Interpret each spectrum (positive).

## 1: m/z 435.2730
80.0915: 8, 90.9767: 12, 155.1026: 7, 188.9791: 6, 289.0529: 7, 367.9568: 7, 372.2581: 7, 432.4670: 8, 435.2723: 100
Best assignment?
Tentative composition C23H40NaO6+. This ion alone may not settle the call. It comes off at 6.3 min.

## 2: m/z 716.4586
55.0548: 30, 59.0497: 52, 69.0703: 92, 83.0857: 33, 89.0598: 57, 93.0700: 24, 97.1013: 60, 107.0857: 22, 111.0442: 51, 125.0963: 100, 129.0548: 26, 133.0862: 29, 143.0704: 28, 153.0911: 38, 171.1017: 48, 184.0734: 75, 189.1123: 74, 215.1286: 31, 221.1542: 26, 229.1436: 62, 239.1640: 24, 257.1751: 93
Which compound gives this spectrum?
Formula candidates: C37H66NO12+ 0.72. Under C37H66NO12+: fragments: 257.1751 C14H25O4+, 239.1640 C14H23O3+, 229.1436 C12H21O4+, 221.1542 C14H21O2+, 215.1286 C11H19O4+, 189.1123 C9H17O4+, 171.1017 C9H15O3+, 153.0911 C9H13O2+, 143.0704 C7H11O3+, 133.0862 C6H13O3+, 129.0548 C6H9O3+, 125.0963 C8H13O+, 111.0442 C6H7O2+, 107.0857 C8H11+, 97.1013 C7H13+, 93.0700 C7H9+, 89.0598 C4H9O2+, 83.0857 C6H11+, 69.0703 C5H9+, 59.0497 C3H7O+, 55.0548 C4H7+. It comes off at 6.7 min.

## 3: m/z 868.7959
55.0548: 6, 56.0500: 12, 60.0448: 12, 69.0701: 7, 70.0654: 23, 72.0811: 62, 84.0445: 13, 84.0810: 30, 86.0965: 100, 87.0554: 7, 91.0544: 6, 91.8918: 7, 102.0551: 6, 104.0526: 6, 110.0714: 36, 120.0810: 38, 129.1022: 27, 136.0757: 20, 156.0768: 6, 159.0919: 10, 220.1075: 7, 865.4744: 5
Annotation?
Fragments with one fitting formula: 159.0919 C10H11N2+, 156.0768 C6H10N3O2+, 136.0757 C8H10NO+, 129.1022 C6H13N2O+, 120.0810 C8H10N+, 110.0714 C5H8N3+, 102.0551 C4H8NO2+, 91.0544 C7H7+, 87.0554 C3H7N2O+, 86.0965 C5H12N+, 84.0810 C5H10N+, 84.0445 C4H6NO+, 72.0811 C4H10N+, 70.0654 C4H8N+, 69.0701 C5H9+, 60.0448 C2H6NO+, 56.0500 C3H6N+. It comes off at 4.0 min.

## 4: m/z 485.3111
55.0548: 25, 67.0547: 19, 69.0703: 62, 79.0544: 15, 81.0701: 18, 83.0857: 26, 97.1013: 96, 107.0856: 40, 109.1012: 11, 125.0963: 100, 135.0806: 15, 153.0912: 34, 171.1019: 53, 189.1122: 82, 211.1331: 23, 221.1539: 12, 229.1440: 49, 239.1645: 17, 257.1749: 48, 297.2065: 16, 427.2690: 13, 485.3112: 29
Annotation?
Tentative composition C26H45O8+. (p = 0.69). It comes off at 6.2 min.
Peak assignments: 485.3112 C26H45O8+ precursor; 427.2690 C23H39O7+ loss of C3H6O; 297.2065 C17H29O4+ loss of C9H16O4; 257.1749 C14H25O4+; 239.1645 C14H23O3+; 229.1440 C12H21O4+; 221.1539 C14H21O2+; 211.1331 C12H19O3+; 189.1122 C9H17O4+; 171.1019 C9H15O3+; 153.0912 C9H13O2+; 135.0806 C9H11O+; 125.0963 C8H13O+; 109.1012 C8H13+; 107.0856 C8H11+; 97.1013 C7H13+; 83.0857 C6H11+; 81.0701 C6H9+; 79.0544 C6H7+; 69.0703 C5H9+; 67.0547 C5H7+; 55.0548 C4H7+

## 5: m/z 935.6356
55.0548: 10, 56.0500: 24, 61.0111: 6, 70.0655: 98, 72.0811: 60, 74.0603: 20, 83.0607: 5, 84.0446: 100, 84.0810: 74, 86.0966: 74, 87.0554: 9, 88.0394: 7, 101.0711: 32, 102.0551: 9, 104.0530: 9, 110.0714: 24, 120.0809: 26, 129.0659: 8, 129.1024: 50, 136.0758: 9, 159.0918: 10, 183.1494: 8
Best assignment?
Fragments with one fitting formula: 159.0918 C10H11N2+, 136.0758 C8H10NO+, 129.1024 C6H13N2O+, 129.0659 C5H9N2O2+, 120.0809 C8H10N+, 110.0714 C5H8N3+, 102.0551 C4H8NO2+, 101.0711 C4H9N2O+, 88.0394 C3H6NO2+, 87.0554 C3H7N2O+, 86.0966 C5H12N+, 84.0810 C5H10N+, 84.0446 C4H6NO+, 83.0607 C4H7N2+, 74.0603 C3H8NO+, 72.0811 C4H10N+, 70.0655 C4H8N+, 56.0500 C3H6N+, 55.0548 C4H7+. It comes off at 4.2 min.

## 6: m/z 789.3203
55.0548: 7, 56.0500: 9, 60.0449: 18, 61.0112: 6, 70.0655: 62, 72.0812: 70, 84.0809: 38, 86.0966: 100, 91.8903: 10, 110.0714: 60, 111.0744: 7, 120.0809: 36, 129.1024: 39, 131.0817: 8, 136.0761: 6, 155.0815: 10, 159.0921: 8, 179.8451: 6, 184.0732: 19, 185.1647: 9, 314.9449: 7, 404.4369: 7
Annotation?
Fragments with one fitting formula: 159.0921 C10H11N2+, 155.0815 C7H11N2O2+, 136.0761 C8H10NO+, 131.0817 C5H11N2O2+, 129.1024 C6H13N2O+, 120.0809 C8H10N+, 110.0714 C5H8N3+, 86.0966 C5H12N+, 84.0809 C5H10N+, 72.0812 C4H10N+, 70.0655 C4H8N+, 60.0449 C2H6NO+, 56.0500 C3H6N+, 55.0548 C4H7+. It comes off at 3.8 min.

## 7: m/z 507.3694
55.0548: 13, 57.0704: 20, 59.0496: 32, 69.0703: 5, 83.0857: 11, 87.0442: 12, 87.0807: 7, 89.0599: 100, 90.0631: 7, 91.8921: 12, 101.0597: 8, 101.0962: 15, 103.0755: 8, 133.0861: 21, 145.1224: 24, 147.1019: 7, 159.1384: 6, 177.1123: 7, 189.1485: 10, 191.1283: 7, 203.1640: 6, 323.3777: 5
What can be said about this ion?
Formula candidates: C30H51O6+ 0.47. Fragments with one fitting formula: 159.1384 C9H19O2+, 147.1019 C7H15O3+, 145.1224 C8H17O2+, 133.0861 C6H13O3+, 103.0755 C5H11O2+, 101.0962 C6H13O+, 101.0597 C5H9O2+, 89.0599 C4H9O2+, 87.0807 C5H11O+, 87.0442 C4H7O2+, 83.0857 C6H11+, 69.0703 C5H9+, 59.0496 C3H7O+, 57.0704 C4H9+. It comes off at 4.9 min.

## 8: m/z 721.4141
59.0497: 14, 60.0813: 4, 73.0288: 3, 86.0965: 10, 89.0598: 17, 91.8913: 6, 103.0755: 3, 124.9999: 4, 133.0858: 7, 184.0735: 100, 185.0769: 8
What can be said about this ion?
Fragments with one fitting formula: 133.0858 C6H13O3+, 89.0598 C4H9O2+, 86.0965 C5H12N+, 59.0497 C3H7O+. It comes off at 6.8 min.

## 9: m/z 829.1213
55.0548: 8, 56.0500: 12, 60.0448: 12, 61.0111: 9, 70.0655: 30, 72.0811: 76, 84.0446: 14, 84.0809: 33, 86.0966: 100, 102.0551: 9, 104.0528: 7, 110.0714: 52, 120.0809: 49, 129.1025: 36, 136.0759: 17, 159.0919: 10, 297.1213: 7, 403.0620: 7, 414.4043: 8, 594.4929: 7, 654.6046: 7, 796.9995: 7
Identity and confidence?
Fragments with one fitting formula: 159.0919 C10H11N2+, 136.0759 C8H10NO+, 129.1025 C6H13N2O+, 120.0809 C8H10N+, 110.0714 C5H8N3+, 102.0551 C4H8NO2+, 86.0966 C5H12N+, 84.0809 C5H10N+, 84.0446 C4H6NO+, 72.0811 C4H10N+, 70.0655 C4H8N+, 60.0448 C2H6NO+, 56.0500 C3H6N+. It comes off at 3.7 min.

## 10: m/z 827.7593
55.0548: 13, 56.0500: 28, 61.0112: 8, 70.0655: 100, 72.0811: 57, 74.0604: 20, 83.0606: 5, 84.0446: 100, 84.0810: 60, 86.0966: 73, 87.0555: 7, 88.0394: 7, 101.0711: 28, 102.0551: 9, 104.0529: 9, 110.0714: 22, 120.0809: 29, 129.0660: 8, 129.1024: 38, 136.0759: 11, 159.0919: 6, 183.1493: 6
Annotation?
Fragments with one fitting formula: 159.0919 C10H11N2+, 136.0759 C8H10NO+, 129.1024 C6H13N2O+, 129.0660 C5H9N2O2+, 120.0809 C8H10N+, 110.0714 C5H8N3+, 102.0551 C4H8NO2+, 101.0711 C4H9N2O+, 88.0394 C3H6NO2+, 87.0555 C3H7N2O+, 86.0966 C5H12N+, 84.0810 C5H10N+, 84.0446 C4H6NO+, 83.0606 C4H7N2+, 74.0604 C3H8NO+, 72.0811 C4H10N+, 70.0655 C4H8N+. It comes off at 4.1 min.

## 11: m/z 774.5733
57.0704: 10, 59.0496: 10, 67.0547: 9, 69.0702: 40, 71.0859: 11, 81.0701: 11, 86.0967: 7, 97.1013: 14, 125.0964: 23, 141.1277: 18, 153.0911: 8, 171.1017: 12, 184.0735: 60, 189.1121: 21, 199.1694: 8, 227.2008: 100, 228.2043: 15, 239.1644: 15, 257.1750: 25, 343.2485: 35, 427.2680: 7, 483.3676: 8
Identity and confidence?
Fragments with one fitting formula: 171.1017 C9H15O3+, 153.0911 C9H13O2+, 141.1277 C9H17O+, 125.0964 C8H13O+, 97.1013 C7H13+, 86.0967 C5H12N+, 81.0701 C6H9+, 71.0859 C5H11+, 69.0702 C5H9+, 67.0547 C5H7+, 59.0496 C3H7O+, 57.0704 C4H9+. It comes off at 7.4 min.

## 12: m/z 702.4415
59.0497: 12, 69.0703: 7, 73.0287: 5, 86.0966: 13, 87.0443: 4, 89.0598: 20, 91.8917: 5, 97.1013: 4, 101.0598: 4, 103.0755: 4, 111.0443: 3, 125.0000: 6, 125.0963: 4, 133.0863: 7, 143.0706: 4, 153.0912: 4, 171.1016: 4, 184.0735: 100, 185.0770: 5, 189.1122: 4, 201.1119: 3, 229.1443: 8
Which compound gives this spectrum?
Fragments with one fitting formula: 133.0863 C6H13O3+, 89.0598 C4H9O2+, 86.0966 C5H12N+, 69.0703 C5H9+, 59.0497 C3H7O+. It comes off at 6.6 min.

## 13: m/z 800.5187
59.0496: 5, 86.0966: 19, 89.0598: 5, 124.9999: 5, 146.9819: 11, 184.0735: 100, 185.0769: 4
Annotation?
Tentative composition C44H76NNaO8P+. Class: Glycerophospholipids. (p = 0.81). It comes off at 6.8 min.
Peak assignments: 146.9819 C2H5NaO4P+; 86.0966 C5H12N+; 59.0496 C3H7O+

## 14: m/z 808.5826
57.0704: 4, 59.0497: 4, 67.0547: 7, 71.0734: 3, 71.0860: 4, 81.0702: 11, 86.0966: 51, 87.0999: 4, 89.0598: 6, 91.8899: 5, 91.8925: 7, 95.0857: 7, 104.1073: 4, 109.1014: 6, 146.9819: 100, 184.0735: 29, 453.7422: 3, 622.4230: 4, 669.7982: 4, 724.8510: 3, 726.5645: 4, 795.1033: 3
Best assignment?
C44H84NNaO8P+; most likely C44H84NO8P as [M+Na]+. No structure assigned. Class: Glycerophospholipids. (p = 0.81). It comes off at 5.6 min.
Peak assignments: 146.9819 C2H5NaO4P+; 109.1014 C8H13+; 95.0857 C7H11+; 86.0966 C5H12N+; 81.0702 C6H9+; 67.0547 C5H7+; 59.0497 C3H7O+; 57.0704 C4H9+

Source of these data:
Sample origin: Mus musculus
MS platform: Q Exactive
Study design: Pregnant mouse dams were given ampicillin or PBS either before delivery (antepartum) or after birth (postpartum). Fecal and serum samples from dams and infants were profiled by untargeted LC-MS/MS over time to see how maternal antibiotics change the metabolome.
Method: C18 positive mode DDA Q Exactive
Material: serum
Data set: Maternal Infant Mouse Antibiotics
